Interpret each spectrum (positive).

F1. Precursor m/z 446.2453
[70.0359, 7.9]
[86.0693, 24.6]
[98.0697, 6.1]
[110.0469, 7.3]
[116.0467, 12.0]
[120.0580, 9.0]
[129.0791, 8.6]
[136.0541, 6.0]
[144.0451, 6.2] "C9H6NO+"
[144.0810, 32.8] "C10H10N+"
[156.0813, 6.4] "C11H10N+"
[158.0972, 100.0] "C11H12N+"
[159.0998, 11.0]
[161.0718, 7.9] "C9H9N2O+"
[185.0772, 5.8]
[187.0901, 9.6]
[191.0997, 6.7]
[201.1064, 11.1]
[209.1109, 8.7]
[229.1399, 14.2]
[255.1186, 6.5]
[444.1926, 19.1]
Result: Best ion formula, uncertain: C27H32N3O3+. It comes off at 2.8 min.

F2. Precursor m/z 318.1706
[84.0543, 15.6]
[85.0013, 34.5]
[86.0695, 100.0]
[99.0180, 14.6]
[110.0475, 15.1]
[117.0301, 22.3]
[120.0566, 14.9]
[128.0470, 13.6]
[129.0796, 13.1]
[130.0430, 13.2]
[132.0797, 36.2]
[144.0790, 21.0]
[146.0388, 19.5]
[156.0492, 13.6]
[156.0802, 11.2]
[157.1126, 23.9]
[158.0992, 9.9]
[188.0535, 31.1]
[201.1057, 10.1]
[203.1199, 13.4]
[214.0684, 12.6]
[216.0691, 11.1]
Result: Best ion formula, uncertain: C18H24NO4+. This scan alone may not settle the call. Some main peaks are unassigned, so the spectrum may be mixed. It comes off at 2.8 min.

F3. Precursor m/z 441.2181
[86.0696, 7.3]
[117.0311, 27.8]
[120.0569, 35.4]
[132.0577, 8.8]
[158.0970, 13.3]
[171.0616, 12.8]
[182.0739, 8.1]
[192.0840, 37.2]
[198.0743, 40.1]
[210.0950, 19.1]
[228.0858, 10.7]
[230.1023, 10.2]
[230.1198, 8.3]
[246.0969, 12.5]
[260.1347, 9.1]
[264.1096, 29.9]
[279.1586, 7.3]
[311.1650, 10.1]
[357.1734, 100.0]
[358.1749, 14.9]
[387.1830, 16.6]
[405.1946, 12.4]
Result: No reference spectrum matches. Formula: undetermined. Mass differences fit 2 H2O to 405.1946. Fragments with one fitting formula: 158.0970 C11H12N+. It comes off at 2.8 min.

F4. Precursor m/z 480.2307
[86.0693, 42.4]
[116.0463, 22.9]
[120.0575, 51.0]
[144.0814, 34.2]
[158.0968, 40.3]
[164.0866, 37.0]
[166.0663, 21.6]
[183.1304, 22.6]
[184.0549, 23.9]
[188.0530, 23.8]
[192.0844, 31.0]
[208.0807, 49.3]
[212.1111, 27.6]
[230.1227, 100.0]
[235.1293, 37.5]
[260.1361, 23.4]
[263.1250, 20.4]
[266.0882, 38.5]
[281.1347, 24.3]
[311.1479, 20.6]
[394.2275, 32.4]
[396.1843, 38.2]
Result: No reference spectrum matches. Formula: undetermined. Mass differences fit C3H2O3 to 394.2275. Fragments with one fitting formula: 158.0968 C11H12N+, 144.0814 C10H10N+. It comes off at 2.8 min.

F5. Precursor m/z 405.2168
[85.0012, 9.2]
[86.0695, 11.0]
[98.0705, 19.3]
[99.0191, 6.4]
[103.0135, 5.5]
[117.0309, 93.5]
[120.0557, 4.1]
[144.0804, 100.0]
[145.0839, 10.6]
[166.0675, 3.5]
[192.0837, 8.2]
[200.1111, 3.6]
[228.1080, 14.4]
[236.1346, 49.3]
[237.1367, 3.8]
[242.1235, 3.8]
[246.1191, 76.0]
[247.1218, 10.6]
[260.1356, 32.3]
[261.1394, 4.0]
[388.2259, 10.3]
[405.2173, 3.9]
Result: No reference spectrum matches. Formula: undetermined. Fragments with one fitting formula: 144.0804 C10H10N+, 99.0191 C3H3N2O2+, 98.0705 C4H8N3+. It comes off at 2.8 min.

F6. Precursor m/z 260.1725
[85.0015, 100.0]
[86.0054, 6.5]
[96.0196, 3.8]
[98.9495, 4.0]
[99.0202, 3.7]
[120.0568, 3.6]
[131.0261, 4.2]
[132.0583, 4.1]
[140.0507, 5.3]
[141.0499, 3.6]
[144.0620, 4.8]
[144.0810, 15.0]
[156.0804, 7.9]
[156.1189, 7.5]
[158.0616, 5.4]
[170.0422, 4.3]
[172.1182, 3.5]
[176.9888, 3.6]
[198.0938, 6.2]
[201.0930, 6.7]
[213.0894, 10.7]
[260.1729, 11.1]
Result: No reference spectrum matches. Formula: undetermined. It comes off at 2.9 min.

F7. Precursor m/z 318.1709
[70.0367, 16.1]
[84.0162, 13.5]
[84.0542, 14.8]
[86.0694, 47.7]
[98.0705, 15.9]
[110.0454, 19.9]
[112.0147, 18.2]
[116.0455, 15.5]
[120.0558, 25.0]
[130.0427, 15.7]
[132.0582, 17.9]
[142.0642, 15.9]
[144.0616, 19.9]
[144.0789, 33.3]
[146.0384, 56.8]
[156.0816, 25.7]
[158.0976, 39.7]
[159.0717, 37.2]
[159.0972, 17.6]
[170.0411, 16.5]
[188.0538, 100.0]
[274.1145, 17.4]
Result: Best ion formula, uncertain: C18H24NO4+. Some main peaks are unassigned, so the spectrum may be mixed. It comes off at 2.9 min.

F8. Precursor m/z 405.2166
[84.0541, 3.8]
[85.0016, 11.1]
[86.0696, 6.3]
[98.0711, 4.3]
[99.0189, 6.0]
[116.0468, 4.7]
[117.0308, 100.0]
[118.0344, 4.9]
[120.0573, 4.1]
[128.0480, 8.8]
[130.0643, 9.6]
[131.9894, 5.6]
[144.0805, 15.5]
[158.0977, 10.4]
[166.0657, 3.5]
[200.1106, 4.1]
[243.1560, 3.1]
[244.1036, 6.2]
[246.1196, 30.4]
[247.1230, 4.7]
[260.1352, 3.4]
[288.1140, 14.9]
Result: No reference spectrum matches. Formula: undetermined. Fragments with one fitting formula: 144.0805 C10H10N+, 130.0643 C9H8N+, 99.0189 C3H3N2O2+. It comes off at 2.9 min.

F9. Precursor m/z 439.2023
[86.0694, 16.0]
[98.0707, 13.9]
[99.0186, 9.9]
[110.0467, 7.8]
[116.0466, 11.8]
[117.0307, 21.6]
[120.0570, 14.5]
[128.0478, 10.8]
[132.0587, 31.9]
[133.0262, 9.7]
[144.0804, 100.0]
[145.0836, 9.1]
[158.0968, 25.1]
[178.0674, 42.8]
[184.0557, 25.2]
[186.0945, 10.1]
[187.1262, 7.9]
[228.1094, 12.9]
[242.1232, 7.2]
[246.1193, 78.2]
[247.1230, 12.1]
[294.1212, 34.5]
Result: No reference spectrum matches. Formula: undetermined. Fragments with one fitting formula: 158.0968 C11H12N+, 144.0804 C10H10N+, 99.0186 C3H3N2O2+, 98.0707 C4H8N3+. It comes off at 2.9 min.

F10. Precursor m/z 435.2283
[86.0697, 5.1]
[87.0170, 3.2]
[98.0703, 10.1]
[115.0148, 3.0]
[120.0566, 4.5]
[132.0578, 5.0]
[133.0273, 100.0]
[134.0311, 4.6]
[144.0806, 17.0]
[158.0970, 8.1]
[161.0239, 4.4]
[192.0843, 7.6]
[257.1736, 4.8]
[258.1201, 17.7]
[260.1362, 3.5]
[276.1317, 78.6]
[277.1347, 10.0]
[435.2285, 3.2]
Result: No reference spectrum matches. Formula: undetermined. Fragments with one fitting formula: 158.0970 C11H12N+, 144.0806 C10H10N+. It comes off at 2.9 min.

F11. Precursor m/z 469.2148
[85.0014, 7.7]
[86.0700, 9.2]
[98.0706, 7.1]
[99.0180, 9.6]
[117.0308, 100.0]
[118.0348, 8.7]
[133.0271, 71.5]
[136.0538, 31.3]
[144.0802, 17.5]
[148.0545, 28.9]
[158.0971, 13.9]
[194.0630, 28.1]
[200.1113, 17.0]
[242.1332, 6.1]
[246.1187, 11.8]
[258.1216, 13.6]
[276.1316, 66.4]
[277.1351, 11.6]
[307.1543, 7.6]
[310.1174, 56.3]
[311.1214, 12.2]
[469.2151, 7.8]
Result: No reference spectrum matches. Formula: undetermined. Fragments with one fitting formula: 158.0971 C11H12N+, 144.0802 C10H10N+, 99.0180 C3H3N2O2+, 98.0706 C4H8N3+. It comes off at 2.9 min.

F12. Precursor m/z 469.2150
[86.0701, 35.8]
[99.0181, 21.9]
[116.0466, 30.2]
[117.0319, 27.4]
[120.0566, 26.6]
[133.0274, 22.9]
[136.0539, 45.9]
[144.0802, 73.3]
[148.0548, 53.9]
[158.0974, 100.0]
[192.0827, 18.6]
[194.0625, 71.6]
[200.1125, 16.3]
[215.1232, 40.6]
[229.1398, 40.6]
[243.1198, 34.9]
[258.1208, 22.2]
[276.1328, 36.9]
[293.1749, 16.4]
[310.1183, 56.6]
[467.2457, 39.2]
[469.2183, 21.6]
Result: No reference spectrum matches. Formula: undetermined. Fragments with one fitting formula: 144.0802 C10H10N+, 99.0181 C3H3N2O2+. It comes off at 3.0 min.

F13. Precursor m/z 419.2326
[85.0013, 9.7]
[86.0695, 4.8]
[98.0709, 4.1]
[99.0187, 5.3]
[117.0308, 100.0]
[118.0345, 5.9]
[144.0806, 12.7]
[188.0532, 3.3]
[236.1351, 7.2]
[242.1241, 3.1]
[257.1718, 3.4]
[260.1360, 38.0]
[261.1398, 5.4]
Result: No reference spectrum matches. Formula: undetermined. Fragments with one fitting formula: 144.0806 C10H10N+, 99.0187 C3H3N2O2+. It comes off at 3.0 min.

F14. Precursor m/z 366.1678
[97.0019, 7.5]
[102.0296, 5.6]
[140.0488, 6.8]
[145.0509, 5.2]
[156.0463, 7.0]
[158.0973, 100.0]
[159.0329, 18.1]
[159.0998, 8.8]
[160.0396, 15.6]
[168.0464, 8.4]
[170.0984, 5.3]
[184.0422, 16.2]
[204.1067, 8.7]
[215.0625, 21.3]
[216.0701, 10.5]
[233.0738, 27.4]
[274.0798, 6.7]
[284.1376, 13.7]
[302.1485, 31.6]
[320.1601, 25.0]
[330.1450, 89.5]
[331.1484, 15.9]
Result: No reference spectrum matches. Formula: undetermined. Mass differences fit 2 H2O to 330.1450. Fragments with one fitting formula: 158.0973 C11H12N+. It comes off at 3.1 min.

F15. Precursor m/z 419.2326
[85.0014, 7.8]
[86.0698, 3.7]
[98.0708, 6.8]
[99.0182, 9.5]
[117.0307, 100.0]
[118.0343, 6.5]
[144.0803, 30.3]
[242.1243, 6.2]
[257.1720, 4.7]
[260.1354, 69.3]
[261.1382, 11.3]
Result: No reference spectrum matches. Formula: undetermined. Fragments with one fitting formula: 144.0803 C10H10N+, 99.0182 C3H3N2O2+, 98.0708 C4H8N3+. It comes off at 3.1 min.

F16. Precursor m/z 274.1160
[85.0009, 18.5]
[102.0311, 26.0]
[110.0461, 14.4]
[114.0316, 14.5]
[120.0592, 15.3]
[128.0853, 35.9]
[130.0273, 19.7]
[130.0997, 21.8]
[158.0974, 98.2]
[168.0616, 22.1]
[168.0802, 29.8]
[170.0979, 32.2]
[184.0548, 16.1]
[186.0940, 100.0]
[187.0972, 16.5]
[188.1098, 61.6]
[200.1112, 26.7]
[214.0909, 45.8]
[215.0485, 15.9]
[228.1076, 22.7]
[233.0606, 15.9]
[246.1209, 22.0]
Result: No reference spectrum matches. Formula: undetermined. Mass differences fit CO to 246.1209. It comes off at 3.1 min.

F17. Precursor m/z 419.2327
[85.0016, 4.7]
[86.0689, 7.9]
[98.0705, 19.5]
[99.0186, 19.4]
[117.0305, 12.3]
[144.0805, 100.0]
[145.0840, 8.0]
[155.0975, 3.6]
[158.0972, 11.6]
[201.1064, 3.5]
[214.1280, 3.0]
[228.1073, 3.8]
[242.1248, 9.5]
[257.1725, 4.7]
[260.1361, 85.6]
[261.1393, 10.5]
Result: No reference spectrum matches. Formula: undetermined. Fragments with one fitting formula: 158.0972 C11H12N+, 144.0805 C10H10N+, 99.0186 C3H3N2O2+, 98.0705 C4H8N3+. It comes off at 3.1 min.

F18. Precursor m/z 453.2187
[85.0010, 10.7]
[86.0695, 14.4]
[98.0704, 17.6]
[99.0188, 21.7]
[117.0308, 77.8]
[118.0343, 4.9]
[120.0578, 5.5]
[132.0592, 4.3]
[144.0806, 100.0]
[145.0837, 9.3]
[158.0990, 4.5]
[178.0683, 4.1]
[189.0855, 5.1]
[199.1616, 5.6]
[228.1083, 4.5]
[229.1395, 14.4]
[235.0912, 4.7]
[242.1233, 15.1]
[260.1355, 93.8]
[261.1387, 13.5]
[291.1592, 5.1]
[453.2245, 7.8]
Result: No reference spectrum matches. Formula: undetermined. Fragments with one fitting formula: 144.0806 C10H10N+, 99.0188 C3H3N2O2+, 98.0704 C4H8N3+. It comes off at 3.1 min.

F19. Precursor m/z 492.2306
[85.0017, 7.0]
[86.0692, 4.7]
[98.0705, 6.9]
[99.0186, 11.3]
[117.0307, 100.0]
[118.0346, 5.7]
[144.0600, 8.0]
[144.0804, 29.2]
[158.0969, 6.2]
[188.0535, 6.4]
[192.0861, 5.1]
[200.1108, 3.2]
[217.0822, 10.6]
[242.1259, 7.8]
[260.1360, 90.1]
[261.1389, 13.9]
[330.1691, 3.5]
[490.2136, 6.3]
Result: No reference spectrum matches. Formula: undetermined. Fragments with one fitting formula: 158.0969 C11H12N+, 144.0804 C10H10N+, 99.0186 C3H3N2O2+, 98.0705 C4H8N3+. It comes off at 3.2 min.

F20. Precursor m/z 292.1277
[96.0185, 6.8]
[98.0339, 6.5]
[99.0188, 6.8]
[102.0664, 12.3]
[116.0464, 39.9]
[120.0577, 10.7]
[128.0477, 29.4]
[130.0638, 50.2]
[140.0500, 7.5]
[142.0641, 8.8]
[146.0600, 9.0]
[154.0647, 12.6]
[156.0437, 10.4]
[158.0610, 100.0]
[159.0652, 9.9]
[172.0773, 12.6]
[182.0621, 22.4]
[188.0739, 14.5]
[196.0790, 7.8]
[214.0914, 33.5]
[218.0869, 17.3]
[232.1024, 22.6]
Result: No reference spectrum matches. Formula: undetermined. Fragments with one fitting formula: 99.0188 C3H3N2O2+, 96.0185 C3H2N3O+. It comes off at 3.2 min.

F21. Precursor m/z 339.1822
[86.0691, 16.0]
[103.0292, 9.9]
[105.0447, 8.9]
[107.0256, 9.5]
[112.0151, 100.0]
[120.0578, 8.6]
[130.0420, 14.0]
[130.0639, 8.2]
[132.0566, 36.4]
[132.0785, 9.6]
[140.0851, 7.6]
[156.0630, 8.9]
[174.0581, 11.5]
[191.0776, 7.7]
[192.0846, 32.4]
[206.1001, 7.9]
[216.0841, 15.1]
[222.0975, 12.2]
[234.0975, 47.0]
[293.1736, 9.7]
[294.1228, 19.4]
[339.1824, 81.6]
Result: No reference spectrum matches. Formula: undetermined. Mass differences fit C2H7N to 294.1228. Fragments with one fitting formula: 105.0447 C6H5N2+. It comes off at 3.2 min.

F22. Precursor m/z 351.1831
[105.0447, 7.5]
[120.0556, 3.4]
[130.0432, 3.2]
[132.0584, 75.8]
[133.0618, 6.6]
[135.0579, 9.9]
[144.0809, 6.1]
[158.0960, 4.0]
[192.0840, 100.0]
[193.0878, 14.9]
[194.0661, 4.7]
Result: Best ion formula, uncertain: C20H23N4O2+. Some main peaks are unassigned, so the spectrum may be mixed. It comes off at 3.2 min.

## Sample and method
Source: Tricholoma murrillianum
MS platform: impact HD
Extract: methanol
Material: mushroom fruiting body tissue
Setting: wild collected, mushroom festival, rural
Title: Mount Pisgah Mushrooms 2019 Samples
Accession: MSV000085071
